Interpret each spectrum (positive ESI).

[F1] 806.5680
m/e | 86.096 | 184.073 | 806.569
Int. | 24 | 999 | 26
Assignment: C46H81NO8P+; most likely C46H80NO8P as [M+H]+. No structure assigned.
Annotated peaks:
184.073 C5H15NO4P+
806.569 precursor

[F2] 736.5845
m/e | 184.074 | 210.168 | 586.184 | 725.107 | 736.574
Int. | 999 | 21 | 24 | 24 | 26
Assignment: Formula candidates: C40H83NO8P+ (score 0.10, explains 66%).

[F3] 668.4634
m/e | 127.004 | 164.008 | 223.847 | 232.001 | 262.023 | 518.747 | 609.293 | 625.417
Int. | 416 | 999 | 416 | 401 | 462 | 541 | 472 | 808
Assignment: Probably PE O-30:2, C35H68NO7P, as [M+Na]+.

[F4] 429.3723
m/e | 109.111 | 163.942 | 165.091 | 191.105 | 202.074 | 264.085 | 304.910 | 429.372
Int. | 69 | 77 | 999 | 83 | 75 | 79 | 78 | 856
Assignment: Formula candidates: C29H49O2+ (score 0.14, explains 38%).

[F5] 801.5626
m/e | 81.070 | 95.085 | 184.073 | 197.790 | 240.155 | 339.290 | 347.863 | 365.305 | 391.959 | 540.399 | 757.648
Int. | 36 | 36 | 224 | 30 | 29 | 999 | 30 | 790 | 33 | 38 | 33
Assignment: Best ion formula, uncertain: C44H82O10P+.
Annotated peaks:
184.073 C9H12O4+•
339.290 C21H39O3+
365.305 C23H41O3+

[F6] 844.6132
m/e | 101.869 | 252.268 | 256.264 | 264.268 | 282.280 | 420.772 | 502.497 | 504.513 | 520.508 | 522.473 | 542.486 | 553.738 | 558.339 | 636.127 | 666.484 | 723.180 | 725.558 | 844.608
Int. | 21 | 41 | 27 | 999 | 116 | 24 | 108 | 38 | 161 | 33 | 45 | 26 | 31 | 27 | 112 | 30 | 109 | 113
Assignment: Probably Hex2Cer 34:1;O2, C46H87NO13, as [M+H-H2O]+.
Annotated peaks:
252.268 C17H34N+
264.268 C18H34N+
282.280 C18H36NO+
502.497 C34H64NO+
520.508 C34H66NO2+
725.558 C42H77O9+
844.608 precursor

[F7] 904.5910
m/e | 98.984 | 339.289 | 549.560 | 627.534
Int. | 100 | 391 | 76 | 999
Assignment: Best ion formula, uncertain: C47H87NO13P+.
Annotated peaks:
98.984 H4O4P+
339.289 C21H39O3+
549.560 C37H73O2+
627.534 C41H71O4+

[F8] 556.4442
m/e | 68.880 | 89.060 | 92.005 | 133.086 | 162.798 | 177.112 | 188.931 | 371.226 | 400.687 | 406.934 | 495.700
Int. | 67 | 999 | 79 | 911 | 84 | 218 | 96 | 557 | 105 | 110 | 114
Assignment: Likely Octaethylene glycol monododecyl ether, CCCCCCCCCCCCOCCOCCOCCOCCOCCOCCOCCOCCO or a close isomer (C28H58O9, [M+NH4]+).
Annotated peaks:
89.060 C4H9O2+
133.086 C6H13O3+
177.112 C8H17O4+
371.226 C16H35O9+
Candidates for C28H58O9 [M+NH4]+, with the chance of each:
Octaethylene glycol monododecyl ether, CCCCCCCCCCCCOCCOCCOCCOCCOCCOCCOCCOCCO: 0.74
none of these: 0.26

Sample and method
Source: Homo sapiens
MS platform: Thermo Q Exactive Orbitrap
Study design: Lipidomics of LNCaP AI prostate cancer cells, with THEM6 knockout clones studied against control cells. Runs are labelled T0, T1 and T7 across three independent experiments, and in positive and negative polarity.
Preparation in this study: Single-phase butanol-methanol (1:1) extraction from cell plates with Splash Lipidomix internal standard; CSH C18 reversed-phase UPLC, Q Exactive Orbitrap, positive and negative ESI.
Extract: butanol-methanol (1:1)
Strain: LNCaP AI
Material: LNCaP AI cells
Method: positive polarity, reversed-phase C18
Study: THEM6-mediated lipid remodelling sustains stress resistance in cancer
